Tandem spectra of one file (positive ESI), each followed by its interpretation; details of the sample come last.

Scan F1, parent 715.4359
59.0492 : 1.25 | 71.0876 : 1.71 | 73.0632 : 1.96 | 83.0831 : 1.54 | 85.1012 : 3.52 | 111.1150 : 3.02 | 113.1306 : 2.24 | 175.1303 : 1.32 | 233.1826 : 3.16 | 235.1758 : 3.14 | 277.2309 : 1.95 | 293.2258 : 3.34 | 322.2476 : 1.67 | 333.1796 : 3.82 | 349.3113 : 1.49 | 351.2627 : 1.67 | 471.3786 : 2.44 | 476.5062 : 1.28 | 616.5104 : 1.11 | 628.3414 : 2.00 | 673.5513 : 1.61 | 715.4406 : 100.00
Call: Low-mass fragments fit 113.1306 C8H17+, 111.1150 C8H15+, 85.1012 C6H13+, 59.0492 C3H7O+. No formula scored well. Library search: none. Retention 3.6 min.

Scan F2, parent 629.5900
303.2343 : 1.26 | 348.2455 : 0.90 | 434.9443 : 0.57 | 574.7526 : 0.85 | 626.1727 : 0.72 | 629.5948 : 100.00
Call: Ion formula probably C39H78N2NaO2+. Another ion of the same compound would help confirm this. Retention 3.7 min.

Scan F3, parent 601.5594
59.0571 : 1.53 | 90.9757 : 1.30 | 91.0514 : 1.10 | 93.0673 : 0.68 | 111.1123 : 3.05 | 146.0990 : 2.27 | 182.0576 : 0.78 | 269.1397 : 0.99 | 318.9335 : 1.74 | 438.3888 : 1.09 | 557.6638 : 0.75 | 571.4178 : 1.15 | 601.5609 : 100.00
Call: Ion formula probably C37H74N2NaO2+. Another ion of the same compound would help confirm this. Retention 3.6 min.

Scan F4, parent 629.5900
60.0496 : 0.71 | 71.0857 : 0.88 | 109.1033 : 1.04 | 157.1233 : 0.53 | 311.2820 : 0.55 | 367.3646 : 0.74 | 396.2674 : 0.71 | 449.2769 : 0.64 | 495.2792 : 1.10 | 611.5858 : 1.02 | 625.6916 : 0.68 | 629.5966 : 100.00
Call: Ion formula probably C39H78N2NaO2+. Another ion of the same compound would help confirm this. Retention 3.7 min.

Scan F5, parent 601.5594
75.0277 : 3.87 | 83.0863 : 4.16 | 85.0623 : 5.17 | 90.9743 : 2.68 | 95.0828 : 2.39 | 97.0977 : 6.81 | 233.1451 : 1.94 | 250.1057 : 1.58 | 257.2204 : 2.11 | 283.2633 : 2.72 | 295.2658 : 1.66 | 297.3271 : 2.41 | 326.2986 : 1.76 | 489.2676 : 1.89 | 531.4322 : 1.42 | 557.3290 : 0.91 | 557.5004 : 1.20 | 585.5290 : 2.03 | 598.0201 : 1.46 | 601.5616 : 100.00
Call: Ion formula probably C37H74N2NaO2+. Another ion of the same compound would help confirm this. Retention 3.6 min.

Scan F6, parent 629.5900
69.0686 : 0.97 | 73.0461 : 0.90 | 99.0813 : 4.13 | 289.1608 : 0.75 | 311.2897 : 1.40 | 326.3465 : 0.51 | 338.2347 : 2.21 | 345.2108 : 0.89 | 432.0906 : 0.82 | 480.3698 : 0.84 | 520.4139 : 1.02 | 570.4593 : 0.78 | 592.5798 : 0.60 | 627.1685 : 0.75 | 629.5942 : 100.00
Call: Ion formula probably C39H78N2NaO2+. Another ion of the same compound would help confirm this. Retention 3.7 min.

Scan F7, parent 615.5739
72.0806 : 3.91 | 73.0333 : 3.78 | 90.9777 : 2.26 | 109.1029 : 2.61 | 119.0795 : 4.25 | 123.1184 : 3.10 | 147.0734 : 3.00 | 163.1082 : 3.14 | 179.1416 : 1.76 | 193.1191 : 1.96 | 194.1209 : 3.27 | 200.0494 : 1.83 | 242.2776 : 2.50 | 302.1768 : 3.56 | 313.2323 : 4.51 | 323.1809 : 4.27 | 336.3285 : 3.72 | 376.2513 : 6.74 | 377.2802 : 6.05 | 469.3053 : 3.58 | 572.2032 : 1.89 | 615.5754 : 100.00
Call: Low-mass fragments fit 119.0795 C4H11N2O2+, 72.0806 C4H10N+. No formula scored well. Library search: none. Retention 3.7 min.

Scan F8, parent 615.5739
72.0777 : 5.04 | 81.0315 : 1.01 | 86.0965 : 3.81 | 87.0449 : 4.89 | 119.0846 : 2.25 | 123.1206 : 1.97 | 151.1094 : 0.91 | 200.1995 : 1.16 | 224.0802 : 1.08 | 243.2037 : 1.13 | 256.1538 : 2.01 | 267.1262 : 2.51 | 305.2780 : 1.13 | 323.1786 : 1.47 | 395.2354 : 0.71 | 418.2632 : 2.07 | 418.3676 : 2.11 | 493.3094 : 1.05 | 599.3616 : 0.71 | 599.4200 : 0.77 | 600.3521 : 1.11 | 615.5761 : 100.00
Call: Low-mass fragments fit 87.0449 C4H7O2+, 86.0965 C5H12N+. Possible markers: 86.0965 (leucine or isoleucine immonium). No formula scored well. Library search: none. Retention 3.5 min.

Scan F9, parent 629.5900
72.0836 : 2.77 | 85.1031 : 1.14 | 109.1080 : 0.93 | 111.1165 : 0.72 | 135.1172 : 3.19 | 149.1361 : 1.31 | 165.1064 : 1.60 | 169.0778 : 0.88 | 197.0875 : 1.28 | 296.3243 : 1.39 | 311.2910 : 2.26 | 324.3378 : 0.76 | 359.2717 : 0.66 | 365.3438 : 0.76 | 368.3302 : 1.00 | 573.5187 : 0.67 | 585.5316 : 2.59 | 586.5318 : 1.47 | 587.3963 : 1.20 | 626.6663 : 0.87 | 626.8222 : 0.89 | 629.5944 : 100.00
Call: Ion formula probably C39H78N2NaO2+. Another ion of the same compound would help confirm this. Retention 3.7 min.

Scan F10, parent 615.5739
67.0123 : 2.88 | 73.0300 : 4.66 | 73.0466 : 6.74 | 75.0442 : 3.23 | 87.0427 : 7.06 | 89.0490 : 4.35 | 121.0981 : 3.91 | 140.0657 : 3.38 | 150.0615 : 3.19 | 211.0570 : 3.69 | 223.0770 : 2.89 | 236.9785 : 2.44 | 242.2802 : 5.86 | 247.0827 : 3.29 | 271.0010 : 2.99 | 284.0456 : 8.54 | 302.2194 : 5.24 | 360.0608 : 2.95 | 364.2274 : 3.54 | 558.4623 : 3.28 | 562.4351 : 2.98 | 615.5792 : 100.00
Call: Low-mass fragments fit 87.0427 C4H7O2+, 75.0442 C3H7O2+. No formula scored well. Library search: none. Retention 3.7 min.

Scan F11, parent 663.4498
57.0707 : 2.39 | 81.0291 : 7.29 | 402.2826 : 2.21 | 439.1941 : 4.75 | 467.2939 : 2.23 | 495.2696 : 22.64 | 496.2701 : 8.36 | 551.3271 : 65.58 "C34H48O4P+" | 551.4050 : 3.48 | 552.3259 : 26.17 | 607.3912 : 100.00 "C38H56O4P+ loss of C4H8" | 608.3886 : 66.89 | 609.4019 : 7.28 "C38H58O4P+ loss of C4H6" | 610.3964 : 5.58 | 663.4539 : 91.21 "precursor"
Call: Likely formula C42H63O4P ([M+H]+, ion C42H64O4P+). A better scan would help confirm this. Retention 3.8 min.
Ranked candidates for C42H63O4P [M+H]+: Tris(2,4-di-tert-butylphenyl)phosphate, CC(C)(C)c1ccc(OP(=O)(Oc2ccc(C(C)(C)C)cc2C(C)(C)C)Oc2ccc(C(C)(C)C)cc2C(C)(C)C)c(C(C)(C)C)c1 20% | tris(2,5-ditert-butylphenyl) phosphate, CC(C)(C)c1ccc(C(C)(C)C)c(OP(=O)(Oc2cc(C(C)(C)C)ccc2C(C)(C)C)Oc2cc(C(C)(C)C)ccc2C(C)(C)C)c1 4% | CC(C)(C)c1cc(OP(=O)(Oc2ccc(C(C)(C)C)cc2C(C)(C)C)Oc2ccc(C(C)(C)C)cc2C(C)(C)C)cc(C(C)(C)C)c1 3% | not listed 73%

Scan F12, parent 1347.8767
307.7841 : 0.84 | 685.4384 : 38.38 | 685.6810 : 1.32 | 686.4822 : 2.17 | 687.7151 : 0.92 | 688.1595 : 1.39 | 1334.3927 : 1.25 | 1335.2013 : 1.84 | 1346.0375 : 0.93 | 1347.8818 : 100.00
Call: Ion formula C84H126NaO8P2+; adduct and structure open. Another ion of the same compound would help confirm this. Retention 3.8 min.

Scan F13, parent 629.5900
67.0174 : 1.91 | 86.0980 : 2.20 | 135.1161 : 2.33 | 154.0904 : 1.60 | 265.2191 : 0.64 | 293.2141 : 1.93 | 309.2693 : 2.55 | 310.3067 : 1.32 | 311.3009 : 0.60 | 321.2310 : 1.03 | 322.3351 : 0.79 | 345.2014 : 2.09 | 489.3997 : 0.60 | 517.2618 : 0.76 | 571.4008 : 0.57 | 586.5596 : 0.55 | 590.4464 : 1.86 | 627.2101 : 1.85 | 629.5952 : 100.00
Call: Ion formula probably C39H78N2NaO2+. Another ion of the same compound would help confirm this. Retention 3.7 min.

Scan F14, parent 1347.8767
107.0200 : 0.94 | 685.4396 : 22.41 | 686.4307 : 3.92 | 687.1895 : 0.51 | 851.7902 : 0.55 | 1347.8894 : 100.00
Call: Ion formula C84H126NaO8P2+; adduct and structure open. Another ion of the same compound would help confirm this. Retention 3.8 min.

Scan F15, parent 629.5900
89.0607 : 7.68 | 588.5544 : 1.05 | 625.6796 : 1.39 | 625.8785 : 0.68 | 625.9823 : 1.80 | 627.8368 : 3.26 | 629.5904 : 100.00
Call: Likely formula C39H78N2O2 ([M+Na]+, ion C39H78N2NaO2+). Another ion of the same compound would help confirm this. Retention 3.8 min.

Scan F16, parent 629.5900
375.2990 : 1.41 "C21H40N2NaO2+" | 625.5857 : 0.71 | 629.5967 : 100.00 "precursor"
Call: Likely formula C39H78N2O2 ([M+Na]+, ion C39H78N2NaO2+). Another ion of the same compound would help confirm this. Retention 3.8 min.

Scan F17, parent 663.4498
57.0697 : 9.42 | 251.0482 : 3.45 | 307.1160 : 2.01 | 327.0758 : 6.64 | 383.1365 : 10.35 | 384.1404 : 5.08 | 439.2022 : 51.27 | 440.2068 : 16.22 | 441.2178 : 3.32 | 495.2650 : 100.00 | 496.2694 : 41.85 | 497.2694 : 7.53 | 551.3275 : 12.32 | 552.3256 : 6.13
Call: Low-mass fragments fit 57.0697 C4H9+. No formula scored well. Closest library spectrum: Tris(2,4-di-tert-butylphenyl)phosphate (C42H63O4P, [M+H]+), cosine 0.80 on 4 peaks; too weak to name it. Retention 3.8 min.

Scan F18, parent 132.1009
58.0655 : 18.69 "C3H8N+ loss of C3H6O2" | 59.0708 : 2.48 | 60.0804 : 42.99 "C3H10N+ loss of C3H4O2" | 66.0360 : 4.64 | 69.9388 : 5.10 | 73.0281 : 100.00 "C3H5O2+ loss of C3H9N" | 92.0507 : 4.63 | 104.9647 : 8.14 | 105.0636 : 6.27 | 132.1034 : 19.48
Call: Likely formula C6H13NO2 ([M+H]+, ion C6H14NO2+). Retention 3.7 min.

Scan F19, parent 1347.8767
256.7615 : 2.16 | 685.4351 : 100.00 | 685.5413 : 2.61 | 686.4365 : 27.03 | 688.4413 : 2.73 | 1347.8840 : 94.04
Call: Ion formula C84H126NaO8P2+; adduct and structure open. Another ion of the same compound would help confirm this. Much of the strong signal is not assigned to this ion. Retention 3.8 min.

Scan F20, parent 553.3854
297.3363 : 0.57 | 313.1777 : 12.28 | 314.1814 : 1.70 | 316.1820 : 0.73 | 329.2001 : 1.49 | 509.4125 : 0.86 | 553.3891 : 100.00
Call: [M+Na]+ of C33H54O5; a weak lead is vitamin e succinate, Cc1c(C)c2c(c(C)c1OC(=O)CCC(=O)O)CCC(C)(CCCC(C)CCCC(C)CCCC(C)C)O2 or something close to it. Likely class: Prenol lipids. Retention 3.5 min.
Ranked candidates for C33H54O5 [M+Na]+: vitamin e succinate, Cc1c(C)c2c(c(C)c1OC(=O)CCC(=O)O)CCC(C)(CCCC(C)CCCC(C)CCCC(C)C)O2 69% | not listed 31%

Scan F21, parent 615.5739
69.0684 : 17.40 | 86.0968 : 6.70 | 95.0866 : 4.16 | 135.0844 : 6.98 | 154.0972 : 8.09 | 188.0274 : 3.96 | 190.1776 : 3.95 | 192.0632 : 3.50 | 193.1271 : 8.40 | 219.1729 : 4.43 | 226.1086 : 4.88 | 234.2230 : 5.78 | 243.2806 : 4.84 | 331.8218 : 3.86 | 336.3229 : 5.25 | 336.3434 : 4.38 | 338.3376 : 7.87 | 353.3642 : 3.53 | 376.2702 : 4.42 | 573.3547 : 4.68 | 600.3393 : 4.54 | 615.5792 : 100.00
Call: Low-mass fragments fit 95.0866 C7H11+, 86.0968 C5H12N+, 69.0684 C5H9+. Possible markers: 86.0968 (leucine or isoleucine immonium). No formula scored well. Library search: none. Retention 3.5 min.

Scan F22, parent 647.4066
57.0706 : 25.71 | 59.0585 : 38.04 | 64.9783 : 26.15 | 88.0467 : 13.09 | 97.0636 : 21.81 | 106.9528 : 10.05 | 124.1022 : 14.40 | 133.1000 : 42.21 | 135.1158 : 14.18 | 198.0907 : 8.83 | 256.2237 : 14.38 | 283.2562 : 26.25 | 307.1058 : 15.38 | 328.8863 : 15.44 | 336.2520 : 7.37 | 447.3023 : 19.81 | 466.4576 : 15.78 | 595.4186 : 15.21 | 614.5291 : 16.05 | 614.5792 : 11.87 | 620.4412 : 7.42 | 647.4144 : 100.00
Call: Low-mass fragments fit 59.0585 C2H7N2+, 57.0706 C4H9+. No formula scored well. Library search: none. Retention 3.6 min.

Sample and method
Organism: Antarctic bacteria
MS platform: Agilent QTOF
Preparation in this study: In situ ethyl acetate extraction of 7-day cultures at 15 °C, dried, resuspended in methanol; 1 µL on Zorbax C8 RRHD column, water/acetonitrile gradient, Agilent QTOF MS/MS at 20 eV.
This injection: treatment: sodium nitroprusside (SNP); medium: SCA
Study: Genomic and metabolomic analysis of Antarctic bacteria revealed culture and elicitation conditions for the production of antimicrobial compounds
Keywords: Metabolome, Antarctic, Bacteria
Repository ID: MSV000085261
